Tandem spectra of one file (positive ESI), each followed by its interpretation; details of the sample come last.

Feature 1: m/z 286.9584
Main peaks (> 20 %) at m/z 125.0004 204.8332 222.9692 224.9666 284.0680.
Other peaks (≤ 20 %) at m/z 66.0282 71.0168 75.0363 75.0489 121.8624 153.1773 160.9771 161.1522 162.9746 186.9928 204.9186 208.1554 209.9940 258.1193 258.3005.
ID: Ion formula C6H13Cl3O4P+; adduct and structure open. What was isolated is the M+2 isotope of that ion. Retention time: 501 s.

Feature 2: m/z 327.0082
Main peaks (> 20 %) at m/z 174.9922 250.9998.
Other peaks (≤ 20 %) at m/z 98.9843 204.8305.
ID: Best ion formula, uncertain: C9H19Cl3O4P+. Estimated probability 0.80. Retention time: 509 s.
Possible structures for C9H18Cl3O4P [M+H]+ (probability): Tris(2-chloropropyl) phosphate, CC(Cl)COP(=O)(OCC(C)Cl)OCC(C)Cl: 0.37; Tris(1-chloro-2-propyl)phosphate, CC(CCl)OP(=O)(OC(C)CCl)OC(C)CCl: 0.17; bis(1-chloropropan-2-yl) 2-chloropropyl phosphate, CC(Cl)COP(=O)(OC(C)CCl)OC(C)CCl: 0.06; 1-chloropropan-2-yl bis(2-chloropropyl) phosphate, CC(Cl)COP(=O)(OCC(C)Cl)OC(C)CCl: 0.04; Tris(3-chloropropyl) phosphate, O=P(OCCCCl)(OCCCCl)OCCCCl: 0.04; not listed: 0.32

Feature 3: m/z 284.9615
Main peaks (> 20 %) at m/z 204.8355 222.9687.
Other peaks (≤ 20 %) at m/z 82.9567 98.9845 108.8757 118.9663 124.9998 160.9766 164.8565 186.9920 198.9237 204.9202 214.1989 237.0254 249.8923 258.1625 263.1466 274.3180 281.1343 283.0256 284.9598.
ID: [M+H]+ of C6H12Cl3O4P, probably Tris(2-chloroethyl) phosphate, O=P(OCCCl)(OCCCl)OCCCl. A better scan would help confirm this. Estimated probability 0.85. Retention time: 549 s.
Possible structures for C6H12Cl3O4P [M+H]+ (probability): Tris(2-chloroethyl) phosphate, O=P(OCCCl)(OCCCl)OCCCl: 0.85; not listed: 0.15

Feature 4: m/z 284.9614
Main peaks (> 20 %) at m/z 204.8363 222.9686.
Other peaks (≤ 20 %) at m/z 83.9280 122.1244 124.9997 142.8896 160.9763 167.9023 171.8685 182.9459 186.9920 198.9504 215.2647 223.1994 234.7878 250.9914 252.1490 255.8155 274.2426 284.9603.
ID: [M+H]+ of C6H12Cl3O4P, probably Tris(2-chloroethyl) phosphate, O=P(OCCCl)(OCCCl)OCCCl. A better scan would help confirm this. Estimated probability 0.85. Retention time: 588 s.
Possible structures for C6H12Cl3O4P [M+H]+ (probability): Tris(2-chloroethyl) phosphate, O=P(OCCCl)(OCCCl)OCCCl: 0.85; not listed: 0.15

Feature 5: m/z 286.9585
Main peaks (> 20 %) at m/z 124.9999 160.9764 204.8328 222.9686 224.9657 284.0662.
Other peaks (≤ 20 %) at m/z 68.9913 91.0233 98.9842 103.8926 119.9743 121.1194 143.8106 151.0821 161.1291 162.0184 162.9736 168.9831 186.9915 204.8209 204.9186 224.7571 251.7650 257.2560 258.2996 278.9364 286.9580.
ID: Likely inorganic or metal-containing ion. Estimated probability 0.80. Retention time: 590 s.

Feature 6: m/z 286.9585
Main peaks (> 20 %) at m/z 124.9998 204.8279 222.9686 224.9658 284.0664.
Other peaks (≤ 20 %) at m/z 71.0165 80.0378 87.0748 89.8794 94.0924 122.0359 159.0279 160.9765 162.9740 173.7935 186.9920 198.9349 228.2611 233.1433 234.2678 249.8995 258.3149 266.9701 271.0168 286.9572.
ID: Likely inorganic or metal-containing ion. Estimated probability 0.80. Retention time: 656 s.

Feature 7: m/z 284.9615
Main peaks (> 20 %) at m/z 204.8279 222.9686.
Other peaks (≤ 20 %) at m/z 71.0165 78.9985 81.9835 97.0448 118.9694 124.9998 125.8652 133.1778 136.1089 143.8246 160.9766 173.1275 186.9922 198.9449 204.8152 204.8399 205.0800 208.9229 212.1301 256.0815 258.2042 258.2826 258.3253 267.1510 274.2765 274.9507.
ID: [M+H]+ of C6H12Cl3O4P, probably Tris(2-chloroethyl) phosphate, O=P(OCCCl)(OCCCl)OCCCl. A better scan would help confirm this. Estimated probability 0.85. Retention time: 673 s.
Possible structures for C6H12Cl3O4P [M+H]+ (probability): Tris(2-chloroethyl) phosphate, O=P(OCCCl)(OCCCl)OCCCl: 0.85; not listed: 0.15

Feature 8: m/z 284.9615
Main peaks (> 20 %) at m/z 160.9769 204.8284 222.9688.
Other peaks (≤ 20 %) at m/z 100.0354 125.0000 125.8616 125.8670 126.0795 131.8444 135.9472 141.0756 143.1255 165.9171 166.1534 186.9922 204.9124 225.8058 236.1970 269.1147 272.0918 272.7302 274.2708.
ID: [M+H]+ of C6H12Cl3O4P, probably Tris(2-chloroethyl) phosphate, O=P(OCCCl)(OCCCl)OCCCl. A better scan would help confirm this. Estimated probability 0.85. Retention time: 714 s.
Possible structures for C6H12Cl3O4P [M+H]+ (probability): Tris(2-chloroethyl) phosphate, O=P(OCCCl)(OCCCl)OCCCl: 0.85; not listed: 0.15

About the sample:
Listed for the study as a whole: microalgae, Cladophora, Ascophyllum nodosum, Saccorhiza polyschides
Acquired on: LTQ Orbitrap
This injection: extract: ethyl acetate; material: microalgal culture extract; strain: CCAP 909-3
Dataset: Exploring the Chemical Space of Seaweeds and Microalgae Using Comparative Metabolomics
